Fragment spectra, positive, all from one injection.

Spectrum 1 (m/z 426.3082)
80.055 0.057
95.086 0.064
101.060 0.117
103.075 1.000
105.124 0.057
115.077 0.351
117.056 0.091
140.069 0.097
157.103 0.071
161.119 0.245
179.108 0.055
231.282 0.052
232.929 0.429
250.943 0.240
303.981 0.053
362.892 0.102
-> By mass alone: 115.077 C6H11O2+, 95.086 C7H11+. It comes off at 201 s.

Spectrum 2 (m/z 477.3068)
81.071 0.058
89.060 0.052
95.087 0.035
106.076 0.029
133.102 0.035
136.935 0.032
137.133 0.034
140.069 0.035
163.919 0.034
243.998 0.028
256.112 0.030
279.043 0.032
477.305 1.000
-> Best ion formula, uncertain: C22H46NaO9+. Class: Organooxygen compounds. Another ion of the same compound would help confirm this. It comes off at 201 s.
Assigned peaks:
81.071 C6H9+
89.060 C4H9O2+
95.087 C7H11+
133.102 C10H13+
137.133 C10H17+
477.305 precursor

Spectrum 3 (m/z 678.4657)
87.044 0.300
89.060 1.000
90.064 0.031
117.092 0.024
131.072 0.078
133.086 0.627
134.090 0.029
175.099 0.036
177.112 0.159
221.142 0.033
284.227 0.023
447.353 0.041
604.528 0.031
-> Ion C31H68NO14+, likely [M+NH4]+ of C31H64O14; structure open. Class: Organooxygen compounds. A better scan would help confirm this. It comes off at 202 s.
Assigned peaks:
87.044 C4H7O2+
89.060 C4H9O2+
131.072 C6H11O3+
133.086 C6H13O3+
177.112 C8H17O4+

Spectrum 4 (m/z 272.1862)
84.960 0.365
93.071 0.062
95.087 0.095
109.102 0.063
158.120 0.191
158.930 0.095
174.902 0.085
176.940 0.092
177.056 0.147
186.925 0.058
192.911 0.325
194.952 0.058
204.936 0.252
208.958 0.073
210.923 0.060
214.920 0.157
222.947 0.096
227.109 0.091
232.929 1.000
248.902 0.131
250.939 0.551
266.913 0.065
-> Reads as inorganic or metal-containing ion. It comes off at 202 s.

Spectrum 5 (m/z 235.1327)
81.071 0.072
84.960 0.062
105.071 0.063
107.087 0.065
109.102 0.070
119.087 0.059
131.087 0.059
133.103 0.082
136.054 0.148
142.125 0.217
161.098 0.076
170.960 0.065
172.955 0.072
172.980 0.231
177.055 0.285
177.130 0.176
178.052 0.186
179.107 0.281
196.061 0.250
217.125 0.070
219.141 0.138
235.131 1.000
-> Composition C14H19O3+; not identified further. A better scan would help confirm this. It comes off at 202 s.

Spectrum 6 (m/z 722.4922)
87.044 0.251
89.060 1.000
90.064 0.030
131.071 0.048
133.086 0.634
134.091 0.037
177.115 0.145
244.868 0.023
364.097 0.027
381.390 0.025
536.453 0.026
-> By mass alone: 89.060 C4H9O2+, 87.044 C4H7O2+. It comes off at 203 s.

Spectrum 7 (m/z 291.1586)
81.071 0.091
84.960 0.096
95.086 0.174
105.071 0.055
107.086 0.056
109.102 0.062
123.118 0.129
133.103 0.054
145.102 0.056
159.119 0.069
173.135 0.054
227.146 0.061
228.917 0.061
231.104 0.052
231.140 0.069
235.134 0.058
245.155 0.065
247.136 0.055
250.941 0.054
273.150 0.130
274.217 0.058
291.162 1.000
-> Mass differences fit H2O to 273.150, CH2O2 to 245.155, C6H10O4 to 145.102. By mass alone: 145.102 C11H13+, 123.118 C9H15+, 109.102 C8H13+, 107.086 C8H11+, 105.071 C8H9+, 95.086 C7H11+, 81.071 C6H9+. It comes off at 203 s.

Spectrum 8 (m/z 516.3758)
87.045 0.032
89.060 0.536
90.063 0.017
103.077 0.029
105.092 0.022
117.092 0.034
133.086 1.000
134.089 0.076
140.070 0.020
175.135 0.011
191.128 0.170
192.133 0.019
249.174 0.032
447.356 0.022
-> Best ion formula, uncertain: C24H54NO10+. Class: Organooxygen compounds. It comes off at 204 s.
Ranked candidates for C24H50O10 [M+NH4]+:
CC(CO)OCC(C)OCC(C)OCC(C)OCC(C)OCC(C)OCCOCCOCCO (in silico) (15%)
something else (85%)
Assigned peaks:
89.060 C4H9O2+
133.086 C6H13O3+
191.128 C9H19O4+

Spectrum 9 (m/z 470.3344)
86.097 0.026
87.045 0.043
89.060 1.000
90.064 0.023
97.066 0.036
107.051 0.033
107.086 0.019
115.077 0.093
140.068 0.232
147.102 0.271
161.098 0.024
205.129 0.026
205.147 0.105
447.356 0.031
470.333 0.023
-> By mass alone: 115.077 C6H11O2+, 89.060 C4H9O2+. It comes off at 204 s.

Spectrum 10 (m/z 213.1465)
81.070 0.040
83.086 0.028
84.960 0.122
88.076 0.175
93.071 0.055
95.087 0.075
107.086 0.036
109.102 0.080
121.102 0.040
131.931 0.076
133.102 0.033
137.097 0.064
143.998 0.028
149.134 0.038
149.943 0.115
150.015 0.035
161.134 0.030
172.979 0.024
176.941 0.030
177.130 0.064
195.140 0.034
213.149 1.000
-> Best ion formula, uncertain: C12H21O3+. It comes off at 205 s.

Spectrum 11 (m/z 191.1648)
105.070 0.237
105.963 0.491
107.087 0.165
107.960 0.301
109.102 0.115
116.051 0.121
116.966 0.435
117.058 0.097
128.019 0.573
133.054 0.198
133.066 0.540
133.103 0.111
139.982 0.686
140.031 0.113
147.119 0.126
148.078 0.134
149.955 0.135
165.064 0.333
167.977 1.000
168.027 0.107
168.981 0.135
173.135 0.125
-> Not annotated. It comes off at 206 s.

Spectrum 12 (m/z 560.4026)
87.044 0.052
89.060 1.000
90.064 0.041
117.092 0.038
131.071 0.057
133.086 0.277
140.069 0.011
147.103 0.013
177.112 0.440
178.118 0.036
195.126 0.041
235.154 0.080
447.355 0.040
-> Ion C26H58NO11+, likely [M+NH4]+ of C26H54O11; structure open. Class: Organooxygen compounds. It comes off at 206 s.
Ranked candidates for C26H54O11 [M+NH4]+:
CC(CO)OCC(C)OCC(C)OCC(C)OCC(C)OCC(C)OCCOCCOCCOCCO (in silico) (12%)
CC(O)COC(C)COC(C)COC(C)COC(C)COC(C)COCCOCCOCCOCCO (in silico) (4%)
something else (84%)
Assigned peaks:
87.044 C4H7O2+
89.060 C4H9O2+
131.071 C6H11O3+
133.086 C6H13O3+
177.112 C8H17O4+
235.154 C11H23O5+

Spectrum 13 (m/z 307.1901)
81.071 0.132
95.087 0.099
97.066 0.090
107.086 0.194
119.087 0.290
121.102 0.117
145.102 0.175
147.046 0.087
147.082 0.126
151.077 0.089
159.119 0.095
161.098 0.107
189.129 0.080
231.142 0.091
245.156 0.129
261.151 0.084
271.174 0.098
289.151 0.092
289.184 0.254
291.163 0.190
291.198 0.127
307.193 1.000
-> Best ion formula, uncertain: C18H27O4+. It comes off at 207 s.
Assigned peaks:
81.071 C6H9+
95.087 C7H11+
97.066 C6H9O+
107.086 C8H11+
119.087 C9H11+
121.102 C9H13+
145.102 C11H13+
151.077 C9H11O2+
189.129 C13H17O+
261.151 C16H21O3+ (C2H6O lost)
307.193 precursor

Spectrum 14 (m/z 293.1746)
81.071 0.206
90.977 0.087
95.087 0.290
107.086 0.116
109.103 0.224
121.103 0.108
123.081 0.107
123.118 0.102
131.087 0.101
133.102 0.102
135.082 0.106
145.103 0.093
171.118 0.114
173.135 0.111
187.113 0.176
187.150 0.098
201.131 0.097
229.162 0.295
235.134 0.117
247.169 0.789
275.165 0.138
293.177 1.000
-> Ion C17H25O4+, likely [M+H]+ of C17H24O4; structure open. It comes off at 208 s.
Assigned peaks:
81.071 C6H9+
95.087 C7H11+
107.086 C8H11+
109.103 C8H13+
121.103 C9H13+
123.081 C8H11O+
123.118 C9H15+
131.087 C10H11+
133.102 C10H13+
171.118 C13H15+
187.113 C13H15O+
235.134 C14H19O3+ (C3H6O lost)
247.169 C16H23O2+ (CH2O2 lost)
275.165 C17H23O3+ (H2O lost)
293.177 precursor

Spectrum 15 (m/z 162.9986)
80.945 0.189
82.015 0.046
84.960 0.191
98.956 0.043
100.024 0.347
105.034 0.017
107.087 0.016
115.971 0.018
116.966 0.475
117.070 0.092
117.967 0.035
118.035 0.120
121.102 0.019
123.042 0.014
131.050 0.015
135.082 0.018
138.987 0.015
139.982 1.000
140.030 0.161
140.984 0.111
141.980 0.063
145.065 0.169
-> Reads as inorganic or metal-containing ion. A better scan would help confirm this. It comes off at 208 s.

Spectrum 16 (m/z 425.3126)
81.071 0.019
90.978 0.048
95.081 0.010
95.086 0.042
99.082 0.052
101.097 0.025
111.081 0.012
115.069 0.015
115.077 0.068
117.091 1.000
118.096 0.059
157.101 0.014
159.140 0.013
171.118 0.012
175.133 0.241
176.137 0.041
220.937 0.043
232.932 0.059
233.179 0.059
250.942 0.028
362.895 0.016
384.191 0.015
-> [M+H]+ of C21H44O8; best candidate, uncertain: PPG (7), CC(O)COC(C)COC(C)COC(C)COC(C)COC(C)COC(C)CO. Class: Organooxygen compounds. It comes off at 209 s.
Ranked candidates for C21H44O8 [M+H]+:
PPG (7), CC(O)COC(C)COC(C)COC(C)COC(C)COC(C)COC(C)CO (67%)
CC(O)COCC(C)OCC(C)OCC(C)OCC(C)OCC(C)OCC(C)O (7%)
OCCCOCCCOCCCOCCCOCCCOCCCOCCCO (6%)
something else (20%)
Assigned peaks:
95.086 C7H11+
99.082 C6H11O+
115.077 C6H11O2+
117.091 C6H13O2+
175.133 C9H19O3+

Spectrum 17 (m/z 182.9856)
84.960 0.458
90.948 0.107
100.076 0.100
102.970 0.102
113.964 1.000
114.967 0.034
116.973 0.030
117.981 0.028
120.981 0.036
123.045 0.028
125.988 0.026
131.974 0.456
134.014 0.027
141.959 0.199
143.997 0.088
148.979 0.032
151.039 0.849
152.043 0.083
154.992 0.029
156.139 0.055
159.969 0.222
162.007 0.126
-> Reads as inorganic or metal-containing ion. It comes off at 209 s.

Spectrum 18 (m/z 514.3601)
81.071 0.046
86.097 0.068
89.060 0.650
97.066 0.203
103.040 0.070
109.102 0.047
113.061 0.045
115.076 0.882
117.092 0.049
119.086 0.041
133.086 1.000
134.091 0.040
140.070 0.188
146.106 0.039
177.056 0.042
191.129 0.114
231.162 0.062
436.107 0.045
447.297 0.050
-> By mass alone: 97.066 C6H9O+, 89.060 C4H9O2+, 86.097 C5H12N+. Candidate ion formulas, none certain: C24H52NO10+, score 0.31. It comes off at 209 s.

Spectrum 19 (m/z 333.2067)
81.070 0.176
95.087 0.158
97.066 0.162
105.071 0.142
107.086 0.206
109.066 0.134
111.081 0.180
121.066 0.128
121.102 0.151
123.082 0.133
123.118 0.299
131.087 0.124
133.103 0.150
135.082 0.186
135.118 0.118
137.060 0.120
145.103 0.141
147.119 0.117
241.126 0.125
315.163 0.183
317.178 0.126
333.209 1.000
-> Ion C20H29O4+, likely [M+H]+ of C20H28O4; structure open. It comes off at 210 s.
Assigned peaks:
81.070 C6H9+
95.087 C7H11+
97.066 C6H9O+
105.071 C8H9+
107.086 C8H11+
109.066 C7H9O+
111.081 C7H11O+
121.066 C8H9O+
121.102 C9H13+
123.082 C8H11O+
123.118 C9H15+
131.087 C10H11+
133.103 C10H13+
135.082 C9H11O+
135.118 C10H15+
137.060 C8H9O2+
317.178 C19H25O4+ (CH4 lost)
333.209 precursor

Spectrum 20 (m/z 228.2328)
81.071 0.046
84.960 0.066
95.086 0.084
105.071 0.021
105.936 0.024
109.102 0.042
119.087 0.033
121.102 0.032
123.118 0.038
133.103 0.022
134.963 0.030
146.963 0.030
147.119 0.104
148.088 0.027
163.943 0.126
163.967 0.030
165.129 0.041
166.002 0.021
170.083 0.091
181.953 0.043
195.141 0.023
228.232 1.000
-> Best ion formula, uncertain: C14H30NO+. It comes off at 211 s.

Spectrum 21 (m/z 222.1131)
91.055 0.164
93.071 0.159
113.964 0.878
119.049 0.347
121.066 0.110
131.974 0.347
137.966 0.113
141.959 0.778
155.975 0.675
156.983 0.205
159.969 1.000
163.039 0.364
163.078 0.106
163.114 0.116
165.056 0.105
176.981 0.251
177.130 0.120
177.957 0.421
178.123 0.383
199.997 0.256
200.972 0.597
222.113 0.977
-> Best ion formula, uncertain: C12H16NO3+. A better scan would help confirm this. Some main peaks are unassigned, so the spectrum may be mixed. It comes off at 211 s.

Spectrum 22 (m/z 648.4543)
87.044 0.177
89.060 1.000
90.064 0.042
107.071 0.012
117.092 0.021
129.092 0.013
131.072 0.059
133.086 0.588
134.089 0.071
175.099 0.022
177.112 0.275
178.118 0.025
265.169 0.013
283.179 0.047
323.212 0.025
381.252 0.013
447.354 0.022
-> Ion C30H66NO13+, likely [M+NH4]+ of C30H62O13; structure open. Class: Organooxygen compounds. It comes off at 212 s.
Ranked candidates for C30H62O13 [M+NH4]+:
CC(CO)OCC(C)OCC(C)OCC(C)OCC(C)OCC(C)OCCOCCOCCOCCOCCOCCO (in silico) (10%)
CCCCCCOCCOCCOCCOCCOCCOCCOCCOCCOCCOCCOCCOCCO (3%)
something else (87%)
Assigned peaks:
87.044 C4H7O2+
89.060 C4H9O2+
131.072 C6H11O3+
133.086 C6H13O3+
177.112 C8H17O4+

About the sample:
Organism: Zea mays
Mass spectrometer: Q-Exactive
Preparation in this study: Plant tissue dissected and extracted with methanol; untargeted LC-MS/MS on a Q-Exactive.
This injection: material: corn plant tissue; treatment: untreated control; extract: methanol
Study: Corn-Bacillus Interaction V
